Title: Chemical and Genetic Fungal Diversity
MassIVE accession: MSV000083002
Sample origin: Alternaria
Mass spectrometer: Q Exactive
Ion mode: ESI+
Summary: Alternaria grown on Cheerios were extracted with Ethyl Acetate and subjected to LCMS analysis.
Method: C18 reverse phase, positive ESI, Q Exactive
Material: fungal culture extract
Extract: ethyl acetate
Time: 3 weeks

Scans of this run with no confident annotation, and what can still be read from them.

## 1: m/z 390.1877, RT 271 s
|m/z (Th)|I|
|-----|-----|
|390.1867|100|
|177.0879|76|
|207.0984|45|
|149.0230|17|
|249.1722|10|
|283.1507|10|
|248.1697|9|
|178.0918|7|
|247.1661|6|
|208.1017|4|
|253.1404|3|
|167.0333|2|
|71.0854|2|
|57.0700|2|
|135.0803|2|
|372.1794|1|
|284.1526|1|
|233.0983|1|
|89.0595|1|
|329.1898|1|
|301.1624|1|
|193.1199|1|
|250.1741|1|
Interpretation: Tentative formulas, best first: C19H29NNaO6+, score 0.26.

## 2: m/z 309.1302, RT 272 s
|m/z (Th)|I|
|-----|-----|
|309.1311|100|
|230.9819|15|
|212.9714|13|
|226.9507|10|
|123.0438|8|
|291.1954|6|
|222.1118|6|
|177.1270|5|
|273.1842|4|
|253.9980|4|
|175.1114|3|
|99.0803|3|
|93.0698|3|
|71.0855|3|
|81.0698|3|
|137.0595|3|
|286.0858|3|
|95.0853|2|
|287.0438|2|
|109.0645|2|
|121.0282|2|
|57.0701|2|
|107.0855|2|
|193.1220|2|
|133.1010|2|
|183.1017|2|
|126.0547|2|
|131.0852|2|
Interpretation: Best ion formula, uncertain: C14H22NaO6+. A better scan would help confirm this.

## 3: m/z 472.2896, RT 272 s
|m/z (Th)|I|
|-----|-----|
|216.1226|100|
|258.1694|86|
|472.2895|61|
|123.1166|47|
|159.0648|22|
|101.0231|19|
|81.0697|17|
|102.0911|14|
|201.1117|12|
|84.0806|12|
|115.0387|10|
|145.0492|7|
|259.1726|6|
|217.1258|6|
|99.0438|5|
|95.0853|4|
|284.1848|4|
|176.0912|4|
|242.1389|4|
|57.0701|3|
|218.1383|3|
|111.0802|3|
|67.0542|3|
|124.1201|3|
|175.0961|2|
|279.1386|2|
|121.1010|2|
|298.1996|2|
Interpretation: Best ion formula, uncertain: C24H42NO8+. A better scan would help confirm this. (p = 0.76).
Peaks: 472.2895: C24H42NO8+ precursor; 284.1848: C15H26NO4+; 258.1694: C13H24NO4+; 216.1226: C10H18NO4+; 201.1117: C10H17O4+; 159.0648: C7H11O4+; 145.0492: C6H9O4+; 123.1166: C9H15+; 115.0387: C5H7O3+; 102.0911: C5H12NO+; 101.0231: C4H5O3+; 99.0438: C5H7O2+; 95.0853: C7H11+; 84.0806: C5H10N+; 81.0697: C6H9+

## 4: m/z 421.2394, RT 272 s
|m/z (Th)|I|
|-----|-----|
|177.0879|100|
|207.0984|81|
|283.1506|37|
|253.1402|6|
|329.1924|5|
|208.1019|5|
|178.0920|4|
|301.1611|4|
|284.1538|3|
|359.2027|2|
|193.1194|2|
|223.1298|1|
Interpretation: Likely COCOCN(COC)c1nc(N(COC)COC)nc(N(COC)COC)n1 (C16H32N6O7, [M+H]+). Class: Organonitrogen compounds. (p = 0.76).
Possible structures for C16H32N6O7 [M+H]+ (probability): COCOCN(COC)c1nc(N(COC)COC)nc(N(COC)COC)n1, p=0.76; something else, p=0.24
Peaks: 329.1924: C13H25N6O4+; 207.0984: C8H11N6O+; 177.0879: C7H9N6+

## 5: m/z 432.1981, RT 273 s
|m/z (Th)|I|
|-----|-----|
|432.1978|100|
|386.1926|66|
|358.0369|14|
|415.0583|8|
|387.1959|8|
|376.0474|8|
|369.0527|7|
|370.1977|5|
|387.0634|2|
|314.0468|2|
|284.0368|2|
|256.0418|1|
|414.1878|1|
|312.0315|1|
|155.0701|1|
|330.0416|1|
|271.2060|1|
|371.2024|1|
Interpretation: Neutral losses: CH2O2 to 386.1926. Tentative formulas, best first: C21H31NNaO7+, score 0.09.

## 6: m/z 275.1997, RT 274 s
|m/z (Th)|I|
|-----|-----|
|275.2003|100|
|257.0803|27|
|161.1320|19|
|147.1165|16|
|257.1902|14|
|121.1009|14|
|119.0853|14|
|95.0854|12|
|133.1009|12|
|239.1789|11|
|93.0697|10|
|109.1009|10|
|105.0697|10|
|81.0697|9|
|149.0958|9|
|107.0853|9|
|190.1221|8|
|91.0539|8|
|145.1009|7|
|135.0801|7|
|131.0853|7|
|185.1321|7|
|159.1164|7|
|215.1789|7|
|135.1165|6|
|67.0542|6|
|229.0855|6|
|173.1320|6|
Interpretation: Ion formula C18H27O2+; adduct and structure open. Class: Fatty Acyls. (p = 1.00).
Peaks: 275.2003: C18H27O2+ precursor; 257.1902: C18H25O+; 239.1789: C18H23+; 215.1789: C16H23+; 185.1321: C14H17+; 173.1320: C13H17+; 161.1320: C12H17+; 159.1164: C12H15+; 149.0958: C10H13O+; 147.1165: C11H15+; 145.1009: C11H13+; 135.1165: C10H15+; 135.0801: C9H11O+; 133.1009: C10H13+; 131.0853: C10H11+; 121.1009: C9H13+; 119.0853: C9H11+; 109.1009: C8H13+; 107.0853: C8H11+; 105.0697: C8H9+; 95.0854: C7H11+; 93.0697: C7H9+; 91.0539: C7H7+; 81.0697: C6H9+; 67.0542: C5H7+

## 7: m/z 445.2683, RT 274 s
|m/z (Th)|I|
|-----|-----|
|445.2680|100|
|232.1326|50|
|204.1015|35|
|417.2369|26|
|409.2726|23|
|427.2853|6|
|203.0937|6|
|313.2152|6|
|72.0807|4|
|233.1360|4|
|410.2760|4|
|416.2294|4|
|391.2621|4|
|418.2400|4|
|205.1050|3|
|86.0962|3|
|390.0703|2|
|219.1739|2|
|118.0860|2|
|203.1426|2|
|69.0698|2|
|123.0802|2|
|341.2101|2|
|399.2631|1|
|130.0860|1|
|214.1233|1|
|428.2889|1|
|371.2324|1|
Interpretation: Best ion formula, uncertain: C25H37N2O5+. (p = 0.58).
Peaks: 445.2680: C25H37N2O5+ precursor; 417.2369: C23H33N2O5+; 313.2152: C21H29O2+; 232.1326: C14H18NO2+; 204.1015: C12H14NO2+; 203.0937: C12H13NO2+•; 86.0962: C5H12N+; 72.0807: C4H10N+

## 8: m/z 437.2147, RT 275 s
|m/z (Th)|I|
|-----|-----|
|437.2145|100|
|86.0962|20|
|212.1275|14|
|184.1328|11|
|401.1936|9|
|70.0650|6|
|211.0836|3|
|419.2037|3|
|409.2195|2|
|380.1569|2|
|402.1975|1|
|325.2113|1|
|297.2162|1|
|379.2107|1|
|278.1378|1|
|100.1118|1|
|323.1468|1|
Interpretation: [M+Na]+ of C22H30N4O4; probably Tentoxin, CC(C)CC1NC(=O)C(C)N(C)C(=O)CNC(=O)C(=Cc2ccccc2)N(C)C1=O or a near isomer. Class: Carboxylic acids and derivatives. (p = 0.81).
Possible structures for C22H30N4O4 [M+Na]+ (probability): Tentoxin, CC(C)CC1NC(=O)C(C)N(C)C(=O)CNC(=O)C(=Cc2ccccc2)N(C)C1=O, p=0.81; something else, p=0.19
Peaks: 437.2145: C22H30N4NaO4+ precursor; 419.2037: C22H28N4NaO3+; 409.2195: C21H30N4NaO3+; 380.1569: C19H23N3NaO4+; 212.1275: C11H18NO3+; 211.0836: C11H12N2NaO+; 184.1328: C10H18NO2+; 86.0962: C5H12N+; 70.0650: C4H8N+

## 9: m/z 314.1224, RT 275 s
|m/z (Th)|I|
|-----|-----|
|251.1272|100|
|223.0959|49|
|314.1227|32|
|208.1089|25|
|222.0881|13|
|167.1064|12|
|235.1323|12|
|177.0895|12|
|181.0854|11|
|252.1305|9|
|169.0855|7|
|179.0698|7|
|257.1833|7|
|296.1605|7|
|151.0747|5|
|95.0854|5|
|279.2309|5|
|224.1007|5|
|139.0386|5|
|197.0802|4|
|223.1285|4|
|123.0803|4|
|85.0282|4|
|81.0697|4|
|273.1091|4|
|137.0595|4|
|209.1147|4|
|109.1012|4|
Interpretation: Best ion formula, uncertain: C14H20NO7+. Another ion of the same compound would help confirm this.

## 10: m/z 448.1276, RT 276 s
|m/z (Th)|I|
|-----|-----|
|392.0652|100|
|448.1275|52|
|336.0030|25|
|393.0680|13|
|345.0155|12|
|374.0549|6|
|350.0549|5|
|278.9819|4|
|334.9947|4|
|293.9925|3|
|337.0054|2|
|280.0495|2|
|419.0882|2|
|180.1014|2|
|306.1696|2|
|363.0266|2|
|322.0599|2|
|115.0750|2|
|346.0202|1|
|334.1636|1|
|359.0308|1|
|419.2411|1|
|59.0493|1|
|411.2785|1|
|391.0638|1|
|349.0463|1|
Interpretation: Reads as metal adduct ion. (p = 0.50)

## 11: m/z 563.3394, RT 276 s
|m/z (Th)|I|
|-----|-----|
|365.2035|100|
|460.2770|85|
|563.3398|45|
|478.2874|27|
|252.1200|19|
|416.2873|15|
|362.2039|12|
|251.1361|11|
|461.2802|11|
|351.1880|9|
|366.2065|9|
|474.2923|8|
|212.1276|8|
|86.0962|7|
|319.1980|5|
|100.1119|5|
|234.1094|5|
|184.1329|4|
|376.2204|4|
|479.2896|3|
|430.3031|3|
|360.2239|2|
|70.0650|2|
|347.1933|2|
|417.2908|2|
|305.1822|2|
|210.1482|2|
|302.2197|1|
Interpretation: Likely formula C27H48N4O7 ([M+Na]+, ion C27H48N4NaO7+). (p = 0.81).
Peaks: 563.3398: C27H48N4NaO7+ precursor; 478.2874: C23H41N3NaO6+; 474.2923: C24H41N3NaO5+; 460.2770: C23H39N3NaO5+; 416.2873: C22H39N3NaO3+; 362.2039: C17H29N3NaO4+; 351.1880: C16H28N2NaO5+; 319.1980: C16H28N2NaO3+; 252.1200: C11H19NNaO4+; 251.1361: C11H20N2NaO3+; 234.1094: C11H17NNaO3+; 212.1276: C11H18NO3+; 184.1329: C10H18NO2+; 100.1119: C6H14N+; 86.0962: C5H12N+

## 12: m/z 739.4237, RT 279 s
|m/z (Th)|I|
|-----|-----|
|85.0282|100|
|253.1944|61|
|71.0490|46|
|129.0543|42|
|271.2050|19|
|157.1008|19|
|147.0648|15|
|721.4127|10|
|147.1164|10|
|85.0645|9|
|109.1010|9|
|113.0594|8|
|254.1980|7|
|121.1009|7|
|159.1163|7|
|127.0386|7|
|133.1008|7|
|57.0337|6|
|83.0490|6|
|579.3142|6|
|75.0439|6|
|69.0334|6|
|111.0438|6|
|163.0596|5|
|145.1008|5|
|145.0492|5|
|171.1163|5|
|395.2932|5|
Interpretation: [M+H]+ of C39H62O13; a weak lead is CC1OC(OC2C(OC3CCC4(C)C(=CCC5C4CCC4(C)C5CC5OC6(CCC(CO)CO6)C(C)C54)C3)OC(CO)C(O)C2O)C(O)C(O)C1O or something close to it. Class: Steroids and steroid derivatives. (p = 0.52).
Peaks: 721.4127: C39H61O12+; 579.3142: C31H47O10+; 395.2932: C27H39O2+; 271.2050: C19H27O+; 253.1944: C19H25+; 171.1163: C13H15+; 163.0596: C6H11O5+; 159.1163: C12H15+; 157.1008: C12H13+; 147.1164: C11H15+; 147.0648: C6H11O4+; 145.1008: C11H13+; 145.0492: C6H9O4+; 133.1008: C10H13+; 129.0543: C6H9O3+; 127.0386: C6H7O3+; 121.1009: C9H13+; 113.0594: C6H9O2+; 111.0438: C6H7O2+; 109.1010: C8H13+; 85.0645: C5H9O+; 85.0282: C4H5O2+; 83.0490: C5H7O+; 75.0439: C3H7O2+; 71.0490: C4H7O+; 69.0334: C4H5O+; 57.0337: C3H5O+

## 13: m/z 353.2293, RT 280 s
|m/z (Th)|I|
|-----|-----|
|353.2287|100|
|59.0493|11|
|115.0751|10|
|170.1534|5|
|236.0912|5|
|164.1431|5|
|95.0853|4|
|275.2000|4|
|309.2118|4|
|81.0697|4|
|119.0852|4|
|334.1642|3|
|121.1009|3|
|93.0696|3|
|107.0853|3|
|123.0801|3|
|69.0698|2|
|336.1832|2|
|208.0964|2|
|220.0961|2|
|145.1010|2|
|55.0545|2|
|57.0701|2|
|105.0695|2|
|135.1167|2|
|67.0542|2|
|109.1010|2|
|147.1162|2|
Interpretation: Best ion formula, uncertain: C18H34NaO5+. A better scan would help confirm this. (p = 0.77).
Peaks: 353.2287: C18H34NaO5+ precursor; 275.2000: C18H27O2+; 147.1162: C11H15+; 145.1010: C11H13+; 135.1167: C10H15+; 123.0801: C8H11O+; 121.1009: C9H13+; 119.0852: C9H11+; 115.0751: C6H11O2+; 109.1010: C8H13+; 107.0853: C8H11+; 105.0695: C8H9+; 95.0853: C7H11+; 93.0696: C7H9+; 81.0697: C6H9+; 69.0698: C5H9+; 67.0542: C5H7+; 59.0493: C3H7O+; 57.0701: C4H9+; 55.0545: C4H7+

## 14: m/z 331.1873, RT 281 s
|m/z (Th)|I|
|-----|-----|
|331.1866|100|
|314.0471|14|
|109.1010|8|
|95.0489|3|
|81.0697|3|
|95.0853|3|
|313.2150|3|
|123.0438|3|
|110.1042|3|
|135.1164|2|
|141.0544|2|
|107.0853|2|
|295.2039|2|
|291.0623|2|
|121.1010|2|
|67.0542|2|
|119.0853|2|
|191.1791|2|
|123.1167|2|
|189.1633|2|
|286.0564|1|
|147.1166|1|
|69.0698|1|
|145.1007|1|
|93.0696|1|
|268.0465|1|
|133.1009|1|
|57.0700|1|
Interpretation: Best ion formula, uncertain: C18H28NaO4+. A better scan would help confirm this. (p = 0.80).
Peaks: 331.1866: C18H28NaO4+ precursor; 191.1791: C14H23+; 189.1633: C14H21+; 147.1166: C11H15+; 145.1007: C11H13+; 141.0544: C7H9O3+; 135.1164: C10H15+; 133.1009: C10H13+; 123.1167: C9H15+; 123.0438: C7H7O2+; 121.1010: C9H13+; 119.0853: C9H11+; 109.1010: C8H13+; 107.0853: C8H11+; 95.0853: C7H11+; 95.0489: C6H7O+; 93.0696: C7H9+; 81.0697: C6H9+; 69.0698: C5H9+; 67.0542: C5H7+; 57.0700: C4H9+

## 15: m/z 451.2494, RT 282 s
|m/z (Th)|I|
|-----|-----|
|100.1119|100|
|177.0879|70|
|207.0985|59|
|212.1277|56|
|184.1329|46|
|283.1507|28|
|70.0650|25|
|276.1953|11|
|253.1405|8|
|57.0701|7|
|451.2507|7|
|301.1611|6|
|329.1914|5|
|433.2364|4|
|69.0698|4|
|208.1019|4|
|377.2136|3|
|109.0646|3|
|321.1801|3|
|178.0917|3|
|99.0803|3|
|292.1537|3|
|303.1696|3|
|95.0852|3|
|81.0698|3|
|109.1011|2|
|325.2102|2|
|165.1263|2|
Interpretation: By mass alone: 100.1119 C6H14N+, 70.0650 C4H8N+, 57.0701 C4H9+.

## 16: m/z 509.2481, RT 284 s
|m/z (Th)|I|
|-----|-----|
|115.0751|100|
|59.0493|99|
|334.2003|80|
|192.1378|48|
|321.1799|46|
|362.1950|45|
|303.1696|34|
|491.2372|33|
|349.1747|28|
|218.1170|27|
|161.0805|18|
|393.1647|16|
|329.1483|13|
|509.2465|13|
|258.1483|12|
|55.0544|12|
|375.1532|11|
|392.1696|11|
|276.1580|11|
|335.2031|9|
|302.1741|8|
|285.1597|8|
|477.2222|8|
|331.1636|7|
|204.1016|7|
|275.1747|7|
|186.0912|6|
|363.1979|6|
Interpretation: Neutral losses: H2O to 491.2372. Tentative formulas, best first: C25H37N2O9+, score 0.86. The first would be C25H36N2O9 as [M+H]+. If C25H37N2O9+: peaks explained: 491.2372 C25H35N2O8+, 477.2222 C24H33N2O8+, 393.1647 C19H25N2O7+, 392.1696 C20H26NO7+, 375.1532 C19H23N2O6+, 362.1950 C20H28NO5+, 349.1747 C18H25N2O5+, 334.2003 C19H28NO4+, 331.1636 C18H23N2O4+, 329.1483 C18H21N2O4+, 321.1799 C17H25N2O4+, 303.1696 C17H23N2O3+, 302.1741 C18H24NO3+, 285.1597 C17H21N2O2+, 276.1580 C16H22NO3+, 275.1747 C16H23N2O2+, 258.1483 C16H20NO2+, 218.1170 C13H16NO2+, 204.1016 C12H14NO2+, 192.1378 C12H18NO+, 186.0912 C12H12NO+, 161.0805 C7H13O4+, 115.0751 C6H11O2+, 59.0493 C3H7O+, 55.0544 C4H7+.

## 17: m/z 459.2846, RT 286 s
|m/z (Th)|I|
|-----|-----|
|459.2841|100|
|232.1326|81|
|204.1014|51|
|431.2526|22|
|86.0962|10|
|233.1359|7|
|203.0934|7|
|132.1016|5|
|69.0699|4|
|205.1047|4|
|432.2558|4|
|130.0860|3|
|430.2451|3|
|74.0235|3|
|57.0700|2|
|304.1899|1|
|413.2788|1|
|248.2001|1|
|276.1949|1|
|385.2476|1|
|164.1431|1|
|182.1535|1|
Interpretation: Best ion formula, uncertain: C26H39N2O5+. (p = 0.51).
Peaks: 459.2841: C26H39N2O5+ precursor; 431.2526: C24H35N2O5+; 232.1326: C14H18NO2+; 204.1014: C12H14NO2+; 132.1016: C6H14NO2+; 86.0962: C5H12N+; 69.0699: C5H9+

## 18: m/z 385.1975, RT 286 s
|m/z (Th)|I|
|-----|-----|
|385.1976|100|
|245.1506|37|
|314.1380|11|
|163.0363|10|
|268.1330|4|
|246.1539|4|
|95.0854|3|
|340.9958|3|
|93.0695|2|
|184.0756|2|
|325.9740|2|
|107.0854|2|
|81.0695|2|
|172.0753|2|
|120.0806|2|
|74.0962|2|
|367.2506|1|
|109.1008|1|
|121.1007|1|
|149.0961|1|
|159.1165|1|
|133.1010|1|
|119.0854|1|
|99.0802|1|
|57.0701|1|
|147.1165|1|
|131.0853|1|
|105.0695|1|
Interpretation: Likely formula C21H30O5 ([M+Na]+, ion C21H30NaO5+). (p = 0.90).
Peaks: 385.1976: C21H30NaO5+ precursor; 245.1506: C14H22NaO2+; 163.0363: C7H8NaO3+; 107.0854: C8H11+; 95.0854: C7H11+; 93.0695: C7H9+; 81.0695: C6H9+

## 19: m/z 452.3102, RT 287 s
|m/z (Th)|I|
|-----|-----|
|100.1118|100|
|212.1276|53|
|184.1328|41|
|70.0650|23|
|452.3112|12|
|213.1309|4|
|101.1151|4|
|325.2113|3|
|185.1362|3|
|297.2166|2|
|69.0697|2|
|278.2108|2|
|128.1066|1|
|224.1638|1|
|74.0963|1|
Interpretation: Likely formula C24H41N3O5 ([M+H]+, ion C24H42N3O5+). Class: Peptidomimetics. (p = 0.81).
Peaks: 452.3112: C24H42N3O5+ precursor; 212.1276: C11H18NO3+; 184.1328: C10H18NO2+; 100.1118: C6H14N+; 70.0650: C4H8N+
